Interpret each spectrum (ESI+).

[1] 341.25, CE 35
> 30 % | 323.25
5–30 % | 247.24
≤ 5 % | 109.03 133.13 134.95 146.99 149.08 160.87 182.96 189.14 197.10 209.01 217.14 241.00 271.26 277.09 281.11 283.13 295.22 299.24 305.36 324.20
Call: Tentative composition C23H33O2+. The call may need more than this one scan. RT = 63.1 min

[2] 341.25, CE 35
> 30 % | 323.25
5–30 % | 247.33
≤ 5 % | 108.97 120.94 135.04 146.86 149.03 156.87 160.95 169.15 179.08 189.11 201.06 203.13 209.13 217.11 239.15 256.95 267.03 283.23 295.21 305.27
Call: Tentative composition C23H33O2+. The call may need more than this one scan. RT = 63.7 min

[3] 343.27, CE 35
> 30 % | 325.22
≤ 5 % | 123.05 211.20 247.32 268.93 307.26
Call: Tentative composition C20H39O2S+. The call may need more than this one scan. RT = 63.1 min

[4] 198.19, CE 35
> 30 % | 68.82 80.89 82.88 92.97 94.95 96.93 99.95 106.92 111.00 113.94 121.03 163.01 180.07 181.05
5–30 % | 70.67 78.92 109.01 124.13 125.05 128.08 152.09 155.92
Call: Tentative composition C12H24NO+. The call may need more than this one scan. RT = 62.5 min

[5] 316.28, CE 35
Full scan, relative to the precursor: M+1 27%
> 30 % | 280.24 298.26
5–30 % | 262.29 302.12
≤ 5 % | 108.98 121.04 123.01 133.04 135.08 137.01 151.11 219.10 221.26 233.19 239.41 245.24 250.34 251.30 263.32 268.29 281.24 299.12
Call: Tentative composition C18H38NO3+. The call may need more than this one scan. RT = 63.7 min

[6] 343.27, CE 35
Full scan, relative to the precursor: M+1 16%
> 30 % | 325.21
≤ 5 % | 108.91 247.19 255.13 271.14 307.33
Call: Tentative composition C20H39O2S+. The call may need more than this one scan. RT = 62.7 min

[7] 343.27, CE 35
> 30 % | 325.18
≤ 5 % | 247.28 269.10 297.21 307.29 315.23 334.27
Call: Tentative composition C20H39O2S+. The call may need more than this one scan. RT = 62.8 min

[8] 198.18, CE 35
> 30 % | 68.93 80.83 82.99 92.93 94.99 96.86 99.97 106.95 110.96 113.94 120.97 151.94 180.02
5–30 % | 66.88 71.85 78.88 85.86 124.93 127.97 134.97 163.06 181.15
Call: Tentative composition C12H24NO+. The call may need more than this one scan. RT = 63.1 min

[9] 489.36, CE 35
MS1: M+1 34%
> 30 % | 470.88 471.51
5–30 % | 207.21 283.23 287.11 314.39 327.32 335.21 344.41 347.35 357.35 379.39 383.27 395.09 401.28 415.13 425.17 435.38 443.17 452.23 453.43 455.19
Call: Tentative composition C30H49O5+. The call may need more than this one scan. RT = 63.2 min

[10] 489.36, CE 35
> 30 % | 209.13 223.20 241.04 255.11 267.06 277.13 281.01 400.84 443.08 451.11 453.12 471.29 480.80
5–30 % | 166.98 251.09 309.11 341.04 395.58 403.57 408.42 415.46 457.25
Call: Tentative composition C30H49O5+. The call may need more than this one scan. RT = 63.2 min

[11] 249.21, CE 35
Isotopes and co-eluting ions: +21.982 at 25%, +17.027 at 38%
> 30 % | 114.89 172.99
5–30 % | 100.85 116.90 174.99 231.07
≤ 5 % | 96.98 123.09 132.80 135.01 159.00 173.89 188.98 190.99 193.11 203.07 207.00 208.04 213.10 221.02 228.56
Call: Tentative composition C13H29O4+. The call may need more than this one scan. RT = 63.4 min

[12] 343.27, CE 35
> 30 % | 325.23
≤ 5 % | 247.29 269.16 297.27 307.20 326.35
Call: Tentative composition C20H39O2S+. The call may need more than this one scan. RT = 63.2 min

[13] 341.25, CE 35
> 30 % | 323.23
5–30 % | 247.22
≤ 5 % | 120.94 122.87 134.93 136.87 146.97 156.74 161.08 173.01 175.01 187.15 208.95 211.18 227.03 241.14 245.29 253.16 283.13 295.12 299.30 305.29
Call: Tentative composition C23H33O2+. The call may need more than this one scan. RT = 62.8 min

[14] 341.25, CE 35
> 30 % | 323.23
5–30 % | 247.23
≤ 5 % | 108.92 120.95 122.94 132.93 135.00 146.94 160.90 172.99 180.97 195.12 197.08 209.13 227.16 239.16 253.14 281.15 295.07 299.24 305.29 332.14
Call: Tentative composition C23H33O2+. The call may need more than this one scan. RT = 63.2 min

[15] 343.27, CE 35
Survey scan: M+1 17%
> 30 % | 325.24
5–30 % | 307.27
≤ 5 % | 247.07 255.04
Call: Tentative composition C20H39O2S+. The call may need more than this one scan. RT = 63.7 min

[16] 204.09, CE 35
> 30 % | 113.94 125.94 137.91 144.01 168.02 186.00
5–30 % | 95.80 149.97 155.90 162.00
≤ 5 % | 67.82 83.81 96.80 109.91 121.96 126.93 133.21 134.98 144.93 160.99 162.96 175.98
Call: Tentative composition C8H14NO5+. The call may need more than this one scan. RT = 62.7 min

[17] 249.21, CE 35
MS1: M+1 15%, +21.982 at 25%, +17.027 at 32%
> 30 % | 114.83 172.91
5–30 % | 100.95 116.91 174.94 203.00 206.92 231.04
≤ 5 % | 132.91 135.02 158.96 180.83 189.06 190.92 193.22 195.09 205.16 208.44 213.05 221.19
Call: Tentative composition C13H29O4+. The call may need more than this one scan. RT = 63.3 min

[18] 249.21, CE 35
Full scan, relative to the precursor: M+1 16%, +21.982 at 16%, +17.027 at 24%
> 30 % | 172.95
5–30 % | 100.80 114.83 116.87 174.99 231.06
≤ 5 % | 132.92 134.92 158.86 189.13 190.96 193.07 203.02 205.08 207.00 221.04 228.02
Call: Tentative composition C13H29O4+. The call may need more than this one scan. RT = 62.9 min

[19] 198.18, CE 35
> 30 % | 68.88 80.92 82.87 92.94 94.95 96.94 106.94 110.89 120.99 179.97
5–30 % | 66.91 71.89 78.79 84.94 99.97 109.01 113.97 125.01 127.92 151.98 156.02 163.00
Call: Tentative composition C12H24NO+. The call may need more than this one scan. RT = 63.5 min

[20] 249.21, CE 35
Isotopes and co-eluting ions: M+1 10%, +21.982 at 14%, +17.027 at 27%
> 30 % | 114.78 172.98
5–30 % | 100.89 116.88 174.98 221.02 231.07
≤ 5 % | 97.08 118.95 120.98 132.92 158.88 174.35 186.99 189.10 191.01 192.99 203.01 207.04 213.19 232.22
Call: Tentative composition C13H29O4+. The call may need more than this one scan. RT = 62.8 min

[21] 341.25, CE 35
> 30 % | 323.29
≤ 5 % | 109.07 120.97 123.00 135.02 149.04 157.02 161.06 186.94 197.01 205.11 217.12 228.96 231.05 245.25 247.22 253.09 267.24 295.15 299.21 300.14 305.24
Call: Tentative composition C23H33O2+. The call may need more than this one scan. RT = 63.6 min

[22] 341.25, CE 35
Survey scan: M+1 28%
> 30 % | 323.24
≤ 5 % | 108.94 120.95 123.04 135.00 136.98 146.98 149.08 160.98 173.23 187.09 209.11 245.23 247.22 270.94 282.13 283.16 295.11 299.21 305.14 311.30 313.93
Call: Tentative composition C23H33O2+. The call may need more than this one scan. Estimated probability 0.75. RT = 62.7 min

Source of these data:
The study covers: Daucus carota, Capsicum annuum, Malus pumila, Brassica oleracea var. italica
Acquired on: LTQ-FT (Thermo Fisher Scientific)
Sample metadata: organism: Fragaria x ananassa; tissue: fruit; isolate: KDRI2022_SE62_KP015
Dataset: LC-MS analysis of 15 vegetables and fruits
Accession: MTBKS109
